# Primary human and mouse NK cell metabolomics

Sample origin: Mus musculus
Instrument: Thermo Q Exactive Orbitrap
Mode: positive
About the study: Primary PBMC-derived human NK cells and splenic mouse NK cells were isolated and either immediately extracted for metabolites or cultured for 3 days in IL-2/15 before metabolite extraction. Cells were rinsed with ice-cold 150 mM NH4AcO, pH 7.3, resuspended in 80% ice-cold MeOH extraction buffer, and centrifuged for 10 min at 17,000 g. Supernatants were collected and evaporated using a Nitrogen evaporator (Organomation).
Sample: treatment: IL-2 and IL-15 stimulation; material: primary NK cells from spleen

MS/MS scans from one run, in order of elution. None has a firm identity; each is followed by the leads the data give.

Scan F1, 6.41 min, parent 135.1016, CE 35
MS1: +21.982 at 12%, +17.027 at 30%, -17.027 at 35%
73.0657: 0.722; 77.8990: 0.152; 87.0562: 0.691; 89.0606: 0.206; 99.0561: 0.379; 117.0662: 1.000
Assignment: Ion formula C6H15O3+; adduct and structure open. Some main peaks are unassigned, so the spectrum may be mixed.

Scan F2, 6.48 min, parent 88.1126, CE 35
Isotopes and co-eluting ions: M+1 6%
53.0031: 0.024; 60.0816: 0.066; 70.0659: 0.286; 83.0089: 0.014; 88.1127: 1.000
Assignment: Ion formula probably C5H14N+.

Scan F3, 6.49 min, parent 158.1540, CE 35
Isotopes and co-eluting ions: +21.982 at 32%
58.0660: 0.191 [C3H8N+]; 63.0028: 0.089; 70.0657: 0.122 [C4H8N+]; 72.0818: 0.123 [C4H10N+]; 88.0398: 0.188; 158.1543: 1.000 [C9H20NO+ precursor]
Assignment: Likely formula C9H19NO ([M+H]+, ion C9H20NO+).
Candidates, with the chance of each: 2,2,6,6-Tetramethyl-4-piperidinol, CC1(C)CC(O)CC(C)(C)N1 as [M+H]+ 0.21 | 1-(1,1-dimethylpiperidin-1-ium-2-yl)ethanol, CC(O)C1CCCC[N+]1(C)C as [M]+ 0.04 | other 0.75

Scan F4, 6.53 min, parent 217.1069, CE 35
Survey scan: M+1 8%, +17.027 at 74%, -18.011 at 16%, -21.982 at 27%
56.9609: 0.101; 76.0824: 0.122; 83.0499: 0.251 [C5H7O+]; 87.0094: 0.146 [C3H3O3+]; 97.0652: 0.157 [C6H9O+]; 101.0603: 0.258 [C5H9O2+]; 111.0444: 0.896 [C6H7O2+]; 129.0544: 0.168 [C6H9O3+]; 132.0166: 0.127; 155.0703: 1.000 [C8H11O3+]; 173.0820: 0.596 [C8H13O4+]
Assignment: [M+H]+ of C10H16O5; a weak lead is Lactone G (AA-DEG), O=C1CCCCC(=O)OCCOCCO1 or something close to it.
Candidates for C10H16O5 [M+H]+, with the chance of each: Lactone G (AA-DEG), O=C1CCCCC(=O)OCCOCCO1 0.30 | other 0.70

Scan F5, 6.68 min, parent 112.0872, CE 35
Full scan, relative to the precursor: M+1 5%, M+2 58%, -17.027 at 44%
95.0610: 1.000 [C5H7N2+]
Assignment: Likely formula C5H9N3 ([M+H]+, ion C5H10N3+).
Candidates for C5H9N3 [M+H]+, with the chance of each: Betazole, NCCc1ccn[nH]1 0.30 | Histamine, NCCc1c[nH]cn1 0.04 | 2,5-dihydro-1H-pyrrole-2-carboximidamide, N=C(N)C1C=CCN1 0.03 | other 0.63

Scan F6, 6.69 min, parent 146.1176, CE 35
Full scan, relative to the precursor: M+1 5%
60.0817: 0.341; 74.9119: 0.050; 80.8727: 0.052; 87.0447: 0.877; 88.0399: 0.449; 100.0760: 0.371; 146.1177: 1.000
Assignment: Neutral losses: C2H6O to 100.0760, C3H9N to 87.0447. Candidate ion formulas, none certain: C7H16NO2+ (score 0.74, explains 86%). Assuming C7H16NO2+: peaks explained: 100.0760 C5H10NO+, 88.0399 C3H6NO2+, 87.0447 C4H7O2+, 60.0817 C3H10N+.

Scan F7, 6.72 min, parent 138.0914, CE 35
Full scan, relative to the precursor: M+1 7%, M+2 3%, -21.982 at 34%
110.0594: 0.026 [C6H8NO+]; 121.0890: 0.032; 135.0536: 0.019; 138.0916: 1.000 [C8H12NO+ precursor]
Assignment: Likely formula C8H11NO ([M+H]+, ion C8H12NO+).
Candidates for C8H11NO [M+H]+, with the chance of each: p-phenetidine, CCOc1ccc(N)cc1 0.36 | o-phenetidine, CCOc1ccccc1N 0.08 | 4-ethyl-2-methyl-1-oxidopyridin-1-ium, CCc1cc[n+]([O-])c(C)c1 0.05 | other 0.51

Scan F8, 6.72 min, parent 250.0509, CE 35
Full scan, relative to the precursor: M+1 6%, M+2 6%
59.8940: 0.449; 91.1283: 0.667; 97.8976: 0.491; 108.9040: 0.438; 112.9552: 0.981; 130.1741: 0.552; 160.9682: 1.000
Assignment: Likely inorganic or metal-containing ion.

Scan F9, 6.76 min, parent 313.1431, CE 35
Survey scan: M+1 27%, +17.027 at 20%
91.0548: 1.000 [C7H7+]; 91.1313: 0.037; 149.0237: 0.373 [C8H5O3+]; 193.1338: 0.112
Assignment: Likely Benzyl butyl phthalate, CCCCOC(=O)c1ccccc1C(=O)OCc1ccccc1 or a close isomer (C19H20O4, [M+H]+). Class: Benzene and substituted derivatives.
Candidates for C19H20O4 [M+H]+, with the chance of each: Benzyl butyl phthalate, CCCCOC(=O)c1ccccc1C(=O)OCc1ccccc1 0.86 | other 0.14

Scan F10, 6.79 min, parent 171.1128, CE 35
72.0451: 0.287 [C3H6NO+]; 72.0816: 0.032; 83.0862: 0.070 [C6H11+]; 89.0715: 0.340 [C3H9N2O+]; 125.1076: 1.000 [C7H13N2+]; 126.0919: 0.043 [C7H12NO+]; 143.1180: 0.033; 171.1130: 0.853 [C8H15N2O2+ precursor]
Assignment: Likely formula C8H14N2O2 ([M+H]+, ion C8H15N2O2+). The spectrum may be mixed.

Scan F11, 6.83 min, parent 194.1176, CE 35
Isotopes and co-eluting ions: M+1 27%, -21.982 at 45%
58.0660: 0.096 [C3H8N+]; 60.0453: 0.114 [C2H6NO+]; 95.0862: 0.189 [C7H11+]; 109.1016: 0.792 [C8H13+]; 111.0809: 1.000 [C7H11O+]; 122.0971: 0.219 [C8H12N+]; 123.0813: 0.386 [C8H11O+]; 136.1124: 0.232 [C9H14N+]; 137.0967: 0.337 [C9H13O+]; 139.0752: 0.104 [C8H11O2+]; 178.1227: 0.228
Assignment: Likely formula C11H15NO2 ([M+H]+, ion C11H16NO2+).

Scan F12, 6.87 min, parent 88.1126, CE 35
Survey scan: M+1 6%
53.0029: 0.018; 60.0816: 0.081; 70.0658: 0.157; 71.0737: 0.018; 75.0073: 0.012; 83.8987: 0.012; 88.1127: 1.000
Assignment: Likely formula C5H13N ([M+H]+, ion C5H14N+).

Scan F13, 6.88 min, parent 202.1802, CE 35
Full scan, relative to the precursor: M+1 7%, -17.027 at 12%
62.0610: 0.121 [C2H8NO+]; 102.0919: 0.546 [C5H12NO+]; 151.1291: 0.072; 189.9975: 0.057; 202.1807: 1.000 [C11H24NO2+ precursor]
Assignment: [M+H]+ of C11H23NO2, probably 4-Hydroxy-1-(2-hydroxyethyl)-2,2,6,6-tetramethylpiperidine, CC1(C)CC(O)CC(C)(C)N1CCO.
Candidates for C11H23NO2 [M+H]+, with the chance of each: 4-Hydroxy-1-(2-hydroxyethyl)-2,2,6,6-tetramethylpiperidine, CC1(C)CC(O)CC(C)(C)N1CCO 0.81 | other 0.19

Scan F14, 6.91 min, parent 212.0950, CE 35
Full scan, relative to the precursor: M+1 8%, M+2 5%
58.0659: 0.006 [C3H8N+]; 72.0815: 0.052 [C4H10N+]; 90.0919: 0.141 [C4H12NO+]; 123.0113: 0.098 [C3H7O3S+]; 168.0691: 0.044 [C5H14NO3S+]; 212.0953: 1.000 [C7H18NO4S+ precursor]
Assignment: Ion formula C7H18NO4S+; adduct and structure open. Class: Organic sulfonic acids and derivatives.
Candidates for C7H17NO4S [M+H]+, with the chance of each: C[N+](C)(CCO)CCCS(=O)(=O)[O-] 0.30 | other 0.70

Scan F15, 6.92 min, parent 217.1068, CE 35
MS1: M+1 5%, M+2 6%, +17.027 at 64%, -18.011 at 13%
68.8964: 0.113; 83.0501: 0.291 [C5H7O+]; 94.9418: 0.132; 111.0446: 0.655 [C6H7O2+]; 129.0559: 0.140 [C6H9O3+]; 155.0703: 1.000 [C8H11O3+]; 173.0824: 0.547 [C8H13O4+]; 217.1073: 0.185 [C10H17O5+ precursor]
Assignment: Likely formula C10H16O5 ([M+H]+, ion C10H17O5+).
Candidates, with the chance of each: Lactone G (AA-DEG), O=C1CCCCC(=O)OCCOCCO1 as [M+H]+ 0.30 | bis(2-hydroxyethyl) hexanedioate, O=C(CCCCC(=O)OCCO)OCCO as [M+H-H2O]+ 0.17 | other 0.53
